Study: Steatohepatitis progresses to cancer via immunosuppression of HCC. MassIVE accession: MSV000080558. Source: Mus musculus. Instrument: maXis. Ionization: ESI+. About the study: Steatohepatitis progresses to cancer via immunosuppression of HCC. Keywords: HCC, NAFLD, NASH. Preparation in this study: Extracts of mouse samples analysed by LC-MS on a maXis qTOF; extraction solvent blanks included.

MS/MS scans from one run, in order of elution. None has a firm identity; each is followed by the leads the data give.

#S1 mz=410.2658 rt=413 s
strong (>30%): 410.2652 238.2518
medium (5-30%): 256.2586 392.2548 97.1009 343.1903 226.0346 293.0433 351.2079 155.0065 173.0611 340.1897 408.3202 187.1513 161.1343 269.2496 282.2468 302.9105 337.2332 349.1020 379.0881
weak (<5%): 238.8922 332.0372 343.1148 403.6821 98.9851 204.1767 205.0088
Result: Losses from the precursor: H2O to 392.2548. Assigned ions: 392.2548 C19H39NO5P+, 238.2518 C16H32N+. Probably LPE O-14:1, C19H40NO6P, as [M+H]+. (p = 0.75)

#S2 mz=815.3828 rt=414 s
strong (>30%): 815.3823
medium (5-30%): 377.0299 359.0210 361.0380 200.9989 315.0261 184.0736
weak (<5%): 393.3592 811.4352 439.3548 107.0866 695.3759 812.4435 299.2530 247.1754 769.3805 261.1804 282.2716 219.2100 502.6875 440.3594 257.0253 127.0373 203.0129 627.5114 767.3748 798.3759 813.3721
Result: Losses from the precursor: CH4S to 767.3748. No confident formula. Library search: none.

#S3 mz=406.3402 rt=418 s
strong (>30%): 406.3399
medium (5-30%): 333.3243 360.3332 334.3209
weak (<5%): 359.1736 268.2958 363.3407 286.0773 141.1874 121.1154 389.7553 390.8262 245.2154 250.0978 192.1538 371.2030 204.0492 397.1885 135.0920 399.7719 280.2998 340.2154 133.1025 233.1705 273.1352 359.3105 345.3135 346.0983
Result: Losses from the precursor: CH2O2 to 360.3332. Likely formula C24H43N3O2 ([M+H]+, ion C24H44N3O2+). Class: Carboxylic acids and derivatives. A better scan would help confirm this. (p = 0.92)

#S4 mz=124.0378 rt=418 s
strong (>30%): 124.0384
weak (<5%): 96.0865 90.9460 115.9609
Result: Ion formula C6H6NO2+; adduct and structure open. A better scan would help confirm this.

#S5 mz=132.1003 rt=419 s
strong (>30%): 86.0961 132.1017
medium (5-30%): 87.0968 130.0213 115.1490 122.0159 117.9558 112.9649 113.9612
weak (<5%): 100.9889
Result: Likely formula C6H13NO2 ([M+H]+, ion C6H14NO2+). A better scan would help confirm this. (p = 0.77).
Structure candidates for C6H13NO2 [M+H]+, most likely first: Leucine, CC(C)CC(N)C(=O)O 0.44; Isoleucine, CCC(C)C(N)C(=O)O 0.05; other 0.51

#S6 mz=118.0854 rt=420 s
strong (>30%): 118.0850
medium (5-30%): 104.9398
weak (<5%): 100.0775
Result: Ion formula C5H12NO2+; adduct and structure open. A better scan would help confirm this.

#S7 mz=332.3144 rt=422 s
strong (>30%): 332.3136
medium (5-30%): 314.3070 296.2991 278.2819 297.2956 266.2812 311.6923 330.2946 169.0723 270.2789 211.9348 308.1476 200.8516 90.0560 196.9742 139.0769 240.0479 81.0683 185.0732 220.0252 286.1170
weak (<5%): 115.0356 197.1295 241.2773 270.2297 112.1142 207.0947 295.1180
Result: Losses from the precursor: 3 H2O to 278.2819. Fragments: 278.2819 C19H36N+, 270.2789 C17H36NO+, 266.2812 C18H36N+. Ion formula probably C19H42NO3+.

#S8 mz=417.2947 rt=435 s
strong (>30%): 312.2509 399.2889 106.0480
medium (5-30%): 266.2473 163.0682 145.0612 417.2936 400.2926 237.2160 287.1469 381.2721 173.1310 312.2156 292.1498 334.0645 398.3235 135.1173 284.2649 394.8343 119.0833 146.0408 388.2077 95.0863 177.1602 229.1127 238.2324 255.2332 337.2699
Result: Likely formula C21H40N2O6 ([M+H]+, ion C21H41N2O6+). A better scan would help confirm this. (p = 0.90).
Structure candidates for C21H40N2O6 [M+H]+, most likely first: CCCCCCCCCCCCCC(O)CC(=O)NCC(=O)NC(CO)C(=O)O (in silico) 0.11; CC(C)CCCCCCCCCCC(O)CC(=O)NCC(=O)NC(CO)C(=O)O (in silico) 0.04; other 0.85

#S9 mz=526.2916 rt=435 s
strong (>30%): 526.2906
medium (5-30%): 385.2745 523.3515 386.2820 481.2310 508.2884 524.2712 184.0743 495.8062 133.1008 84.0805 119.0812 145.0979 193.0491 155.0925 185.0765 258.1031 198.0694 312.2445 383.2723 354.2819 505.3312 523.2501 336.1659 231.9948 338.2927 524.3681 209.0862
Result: Losses from the precursor: C2H7N to 481.2310. Ion formula probably C27H45NO7P+. A better scan would help confirm this.

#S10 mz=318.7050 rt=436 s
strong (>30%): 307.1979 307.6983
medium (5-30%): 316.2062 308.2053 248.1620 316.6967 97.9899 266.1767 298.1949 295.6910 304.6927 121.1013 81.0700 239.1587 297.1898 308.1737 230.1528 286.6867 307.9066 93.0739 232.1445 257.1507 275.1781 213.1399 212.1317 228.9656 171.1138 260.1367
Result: Fragments with one fitting formula: 81.0700 C6H9+. No confident formula. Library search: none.

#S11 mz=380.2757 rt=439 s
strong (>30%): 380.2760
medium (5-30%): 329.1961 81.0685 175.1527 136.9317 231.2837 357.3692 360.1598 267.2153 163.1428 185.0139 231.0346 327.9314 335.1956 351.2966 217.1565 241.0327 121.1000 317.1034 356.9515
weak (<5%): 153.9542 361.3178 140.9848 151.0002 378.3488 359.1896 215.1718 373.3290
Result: Ion formula C20H39NNaO4+; adduct and structure open. Another ion of the same compound would help confirm this.

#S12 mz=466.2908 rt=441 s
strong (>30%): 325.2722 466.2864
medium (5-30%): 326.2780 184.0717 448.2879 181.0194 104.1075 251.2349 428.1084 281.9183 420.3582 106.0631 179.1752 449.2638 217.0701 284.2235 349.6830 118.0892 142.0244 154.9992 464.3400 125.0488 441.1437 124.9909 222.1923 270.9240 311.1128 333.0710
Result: Losses from the precursor: C2H8NO4P to 325.2722. Assigned ions: 325.2722 C20H37O3+, 184.0717 C5H15NO4P+. Ion formula probably C22H45NO7P+. (p = 0.88)

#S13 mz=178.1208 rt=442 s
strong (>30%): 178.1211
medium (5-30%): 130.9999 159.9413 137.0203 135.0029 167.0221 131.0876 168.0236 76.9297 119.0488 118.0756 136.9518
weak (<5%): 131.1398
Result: Ion formula C11H16NO+; adduct and structure open. A better scan would help confirm this.

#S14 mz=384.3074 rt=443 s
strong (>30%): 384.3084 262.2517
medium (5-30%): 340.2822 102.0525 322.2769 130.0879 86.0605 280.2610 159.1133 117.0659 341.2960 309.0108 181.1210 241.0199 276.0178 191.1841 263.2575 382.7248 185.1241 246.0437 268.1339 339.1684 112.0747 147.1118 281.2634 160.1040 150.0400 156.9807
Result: Ion formula probably C22H42NO4+. A better scan would help confirm this.

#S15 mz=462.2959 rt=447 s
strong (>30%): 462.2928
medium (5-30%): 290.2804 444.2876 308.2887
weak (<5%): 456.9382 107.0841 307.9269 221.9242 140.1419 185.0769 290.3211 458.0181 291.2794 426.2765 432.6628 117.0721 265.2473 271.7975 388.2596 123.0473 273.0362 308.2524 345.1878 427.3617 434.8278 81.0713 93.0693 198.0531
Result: Ion formula C23H45NO6P+; adduct and structure open. A better scan would help confirm this.

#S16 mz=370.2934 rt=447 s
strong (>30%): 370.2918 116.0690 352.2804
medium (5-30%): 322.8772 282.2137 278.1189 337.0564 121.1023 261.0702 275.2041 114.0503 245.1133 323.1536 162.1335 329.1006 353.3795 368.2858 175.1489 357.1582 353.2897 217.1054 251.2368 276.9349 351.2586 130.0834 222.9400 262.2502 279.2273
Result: Losses from the precursor: H2O to 352.2804, C3H9NO2 to 279.2273. Main product ions: 352.2804 C21H38NO3+, 116.0690 C5H10NO2+. Ion formula probably C21H40NO4+.

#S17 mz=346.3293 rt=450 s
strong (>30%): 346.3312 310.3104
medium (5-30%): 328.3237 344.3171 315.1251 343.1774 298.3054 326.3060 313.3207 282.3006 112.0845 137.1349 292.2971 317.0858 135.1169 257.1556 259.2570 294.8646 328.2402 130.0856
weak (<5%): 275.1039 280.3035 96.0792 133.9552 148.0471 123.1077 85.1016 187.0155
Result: Losses from the precursor: 3 H2O to 292.2971. Main product ions: 310.3104 C20H40NO+, 298.3054 C19H40NO+, 292.2971 C20H38N+, 135.1169 C10H15+. Ion formula probably C20H44NO3+.

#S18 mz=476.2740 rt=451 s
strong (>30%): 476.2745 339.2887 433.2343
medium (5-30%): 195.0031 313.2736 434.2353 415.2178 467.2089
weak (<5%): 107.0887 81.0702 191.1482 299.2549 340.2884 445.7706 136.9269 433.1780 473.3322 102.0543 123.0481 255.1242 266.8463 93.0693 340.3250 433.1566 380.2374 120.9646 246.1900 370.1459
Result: Main product ions: 415.2178 C19H37NaO6P+, 313.2736 C19H37O3+. Ion formula probably C21H44NNaO7P+.

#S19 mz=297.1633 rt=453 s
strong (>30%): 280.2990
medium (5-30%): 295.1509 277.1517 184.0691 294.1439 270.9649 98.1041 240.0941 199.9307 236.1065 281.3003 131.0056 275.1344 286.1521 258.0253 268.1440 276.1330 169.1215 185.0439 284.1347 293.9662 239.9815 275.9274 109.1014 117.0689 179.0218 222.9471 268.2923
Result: Fragments with one fitting formula: 117.0689 C9H9+, 109.1014 C8H13+. No confident formula. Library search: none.
